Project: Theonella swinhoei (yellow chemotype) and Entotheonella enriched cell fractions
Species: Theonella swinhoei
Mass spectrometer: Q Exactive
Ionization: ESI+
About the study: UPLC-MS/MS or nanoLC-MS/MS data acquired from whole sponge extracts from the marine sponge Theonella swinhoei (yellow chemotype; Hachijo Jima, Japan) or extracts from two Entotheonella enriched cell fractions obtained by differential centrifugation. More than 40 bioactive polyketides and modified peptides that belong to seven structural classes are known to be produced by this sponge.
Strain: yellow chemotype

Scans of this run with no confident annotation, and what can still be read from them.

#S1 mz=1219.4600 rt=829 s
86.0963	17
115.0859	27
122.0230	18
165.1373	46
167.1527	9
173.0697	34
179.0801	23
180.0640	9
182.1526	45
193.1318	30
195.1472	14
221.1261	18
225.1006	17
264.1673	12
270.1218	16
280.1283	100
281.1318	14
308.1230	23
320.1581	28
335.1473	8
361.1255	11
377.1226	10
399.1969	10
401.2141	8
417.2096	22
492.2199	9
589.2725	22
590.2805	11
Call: By mass alone: 167.1527 C10H19N2+, 165.1373 C10H17N2+, 115.0859 C5H11N2O+, 86.0963 C5H12N+.

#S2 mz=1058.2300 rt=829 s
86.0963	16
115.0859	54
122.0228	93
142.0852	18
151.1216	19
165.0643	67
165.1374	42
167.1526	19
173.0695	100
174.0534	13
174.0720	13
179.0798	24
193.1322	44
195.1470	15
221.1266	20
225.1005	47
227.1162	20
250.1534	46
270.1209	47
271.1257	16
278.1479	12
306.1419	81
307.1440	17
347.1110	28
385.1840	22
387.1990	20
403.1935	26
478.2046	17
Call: By mass alone: 167.1526 C10H19N2+, 165.1374 C10H17N2+, 151.1216 C9H15N2+, 115.0859 C5H11N2O+, 86.0963 C5H12N+.

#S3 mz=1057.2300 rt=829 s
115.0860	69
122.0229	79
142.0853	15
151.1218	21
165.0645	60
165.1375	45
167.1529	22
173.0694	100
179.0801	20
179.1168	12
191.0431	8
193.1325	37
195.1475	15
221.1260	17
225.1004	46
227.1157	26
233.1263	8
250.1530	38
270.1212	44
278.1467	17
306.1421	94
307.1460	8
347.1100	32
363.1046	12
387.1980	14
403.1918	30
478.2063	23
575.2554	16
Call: By mass alone: 167.1529 C10H19N2+, 165.1375 C10H17N2+, 151.1218 C9H15N2+, 115.0860 C5H11N2O+.

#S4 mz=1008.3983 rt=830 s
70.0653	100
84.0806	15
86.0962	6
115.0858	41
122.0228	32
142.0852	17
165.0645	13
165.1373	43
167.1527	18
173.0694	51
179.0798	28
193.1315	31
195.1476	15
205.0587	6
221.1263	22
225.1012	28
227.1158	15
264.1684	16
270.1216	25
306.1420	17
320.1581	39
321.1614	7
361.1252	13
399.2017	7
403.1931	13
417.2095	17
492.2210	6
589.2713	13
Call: By mass alone: 167.1527 C10H19N2+, 165.1373 C10H17N2+, 115.0858 C5H11N2O+, 84.0806 C5H10N+, 70.0653 C4H8N+.

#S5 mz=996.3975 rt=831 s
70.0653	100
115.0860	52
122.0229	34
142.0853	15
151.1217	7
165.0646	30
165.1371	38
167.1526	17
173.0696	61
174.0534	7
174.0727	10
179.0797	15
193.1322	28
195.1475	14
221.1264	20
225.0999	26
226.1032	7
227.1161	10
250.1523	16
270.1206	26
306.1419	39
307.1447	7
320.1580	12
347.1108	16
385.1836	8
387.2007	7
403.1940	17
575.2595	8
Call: By mass alone: 167.1526 C10H19N2+, 165.1371 C10H17N2+, 142.0853 C7H12NO2+, 115.0860 C5H11N2O+, 70.0653 C4H8N+.

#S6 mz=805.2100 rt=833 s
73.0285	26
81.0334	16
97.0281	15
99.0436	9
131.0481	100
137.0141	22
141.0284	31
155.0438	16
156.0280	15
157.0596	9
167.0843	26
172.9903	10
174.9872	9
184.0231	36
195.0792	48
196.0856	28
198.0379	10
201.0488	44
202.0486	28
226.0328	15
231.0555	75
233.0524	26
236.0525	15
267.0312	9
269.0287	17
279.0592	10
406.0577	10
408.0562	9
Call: By mass alone: 155.0438 C6H7N2O3+, 141.0284 C5H5N2O3+, 97.0281 C5H5O2+, 81.0334 C5H5O+, 73.0285 C3H5O2+.

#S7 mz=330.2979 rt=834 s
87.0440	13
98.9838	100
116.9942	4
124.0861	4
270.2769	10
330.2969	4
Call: Neutral losses: C2H4O2 to 270.2769. Tentative composition C19H40NO3+. This spectrum alone may not be enough to confirm it. Some main peaks are unassigned, so the spectrum may be mixed.

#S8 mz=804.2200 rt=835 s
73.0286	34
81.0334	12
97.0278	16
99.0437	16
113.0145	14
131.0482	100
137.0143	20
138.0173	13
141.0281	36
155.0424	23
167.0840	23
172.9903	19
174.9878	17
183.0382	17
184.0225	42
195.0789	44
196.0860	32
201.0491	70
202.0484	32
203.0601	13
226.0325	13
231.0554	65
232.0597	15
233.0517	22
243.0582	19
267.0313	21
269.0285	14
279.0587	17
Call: By mass alone: 141.0281 C5H5N2O3+, 99.0437 C5H7O2+, 97.0278 C5H5O2+, 81.0334 C5H5O+, 73.0286 C3H5O2+.

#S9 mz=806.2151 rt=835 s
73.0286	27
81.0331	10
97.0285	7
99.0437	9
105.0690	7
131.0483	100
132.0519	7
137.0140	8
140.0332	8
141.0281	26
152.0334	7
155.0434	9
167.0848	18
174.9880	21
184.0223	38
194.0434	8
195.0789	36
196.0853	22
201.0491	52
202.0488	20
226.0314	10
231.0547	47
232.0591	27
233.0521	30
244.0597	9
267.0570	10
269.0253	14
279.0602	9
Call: By mass alone: 141.0281 C5H5N2O3+, 140.0332 C6H6NO3+, 99.0437 C5H7O2+, 81.0331 C5H5O+, 73.0286 C3H5O2+.

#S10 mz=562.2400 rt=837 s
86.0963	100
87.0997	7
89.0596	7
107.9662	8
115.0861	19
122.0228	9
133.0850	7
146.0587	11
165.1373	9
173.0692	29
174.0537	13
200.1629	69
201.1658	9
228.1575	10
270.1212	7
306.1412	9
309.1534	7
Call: By mass alone: 165.1373 C10H17N2+, 115.0861 C5H11N2O+, 89.0596 C4H9O2+, 86.0963 C5H12N+.

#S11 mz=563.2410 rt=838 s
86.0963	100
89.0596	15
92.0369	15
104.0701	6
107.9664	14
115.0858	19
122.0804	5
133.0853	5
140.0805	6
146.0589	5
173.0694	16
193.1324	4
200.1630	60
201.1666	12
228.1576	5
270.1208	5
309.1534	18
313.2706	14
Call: By mass alone: 140.0805 C6H10N3O+, 115.0858 C5H11N2O+, 104.0701 C4H10NO2+, 89.0596 C4H9O2+, 86.0963 C5H12N+.

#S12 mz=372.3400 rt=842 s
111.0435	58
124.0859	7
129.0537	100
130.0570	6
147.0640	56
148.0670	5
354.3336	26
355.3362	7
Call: By mass alone: 124.0859 C6H10N3+, 111.0435 C6H7O2+.

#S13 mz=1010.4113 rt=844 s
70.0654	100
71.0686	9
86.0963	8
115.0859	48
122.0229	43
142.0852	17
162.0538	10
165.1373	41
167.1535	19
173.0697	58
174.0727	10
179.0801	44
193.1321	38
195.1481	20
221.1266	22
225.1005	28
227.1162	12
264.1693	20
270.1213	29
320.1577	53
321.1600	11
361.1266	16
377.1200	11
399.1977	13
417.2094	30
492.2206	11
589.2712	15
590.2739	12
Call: By mass alone: 167.1535 C10H19N2+, 165.1373 C10H17N2+, 115.0859 C5H11N2O+, 86.0963 C5H12N+, 70.0654 C4H8N+.

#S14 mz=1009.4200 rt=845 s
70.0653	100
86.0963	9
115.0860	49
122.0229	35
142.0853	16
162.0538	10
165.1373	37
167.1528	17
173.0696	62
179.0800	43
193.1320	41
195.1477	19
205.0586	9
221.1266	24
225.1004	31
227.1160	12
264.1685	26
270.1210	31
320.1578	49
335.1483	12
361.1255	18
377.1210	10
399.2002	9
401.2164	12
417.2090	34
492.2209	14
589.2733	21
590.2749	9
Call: By mass alone: 167.1528 C10H19N2+, 165.1373 C10H17N2+, 115.0860 C5H11N2O+, 86.0963 C5H12N+, 70.0653 C4H8N+.

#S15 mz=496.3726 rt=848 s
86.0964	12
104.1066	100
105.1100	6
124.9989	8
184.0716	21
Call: Main product ions: 184.0716 C5H15NO4P+, 124.9989 C2H6O4P+, 104.1066 C5H14NO+, 86.0964 C5H12N+. Likely the lipid LPC O-17:0 (C25H54NO6P, [M+H]+).

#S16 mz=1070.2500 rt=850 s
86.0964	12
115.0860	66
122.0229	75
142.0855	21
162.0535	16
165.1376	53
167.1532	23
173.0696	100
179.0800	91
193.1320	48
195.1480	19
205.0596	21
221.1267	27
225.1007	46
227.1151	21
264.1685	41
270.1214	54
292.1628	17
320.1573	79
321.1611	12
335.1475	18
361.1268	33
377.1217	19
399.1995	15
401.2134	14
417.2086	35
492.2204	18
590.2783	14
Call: By mass alone: 167.1532 C10H19N2+, 165.1376 C10H17N2+, 142.0855 C7H12NO2+, 115.0860 C5H11N2O+, 86.0964 C5H12N+.

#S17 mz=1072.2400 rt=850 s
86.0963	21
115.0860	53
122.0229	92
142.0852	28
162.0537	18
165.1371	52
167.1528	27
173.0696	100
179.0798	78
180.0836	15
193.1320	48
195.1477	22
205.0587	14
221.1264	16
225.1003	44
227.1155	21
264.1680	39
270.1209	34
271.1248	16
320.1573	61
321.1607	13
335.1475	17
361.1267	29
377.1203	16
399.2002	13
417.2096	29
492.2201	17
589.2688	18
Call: By mass alone: 167.1528 C10H19N2+, 165.1371 C10H17N2+, 115.0860 C5H11N2O+, 86.0963 C5H12N+.

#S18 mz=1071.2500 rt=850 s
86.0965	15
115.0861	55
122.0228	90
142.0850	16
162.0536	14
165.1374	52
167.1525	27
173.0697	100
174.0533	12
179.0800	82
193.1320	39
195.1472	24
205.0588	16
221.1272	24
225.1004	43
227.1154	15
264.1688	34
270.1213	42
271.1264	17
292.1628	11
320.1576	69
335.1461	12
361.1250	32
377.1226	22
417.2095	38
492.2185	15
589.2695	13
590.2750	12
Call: By mass alone: 165.1374 C10H17N2+, 115.0861 C5H11N2O+, 86.0965 C5H12N+.

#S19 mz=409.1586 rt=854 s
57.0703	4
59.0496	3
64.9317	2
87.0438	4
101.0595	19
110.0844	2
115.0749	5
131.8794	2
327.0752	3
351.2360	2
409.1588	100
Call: Peaks explained: 115.0749 C6H11O2+, 101.0595 C5H9O2+, 87.0438 C4H7O2+. C22H26NaO6+; most likely C22H26O6 as [M+Na]+. No structure assigned.
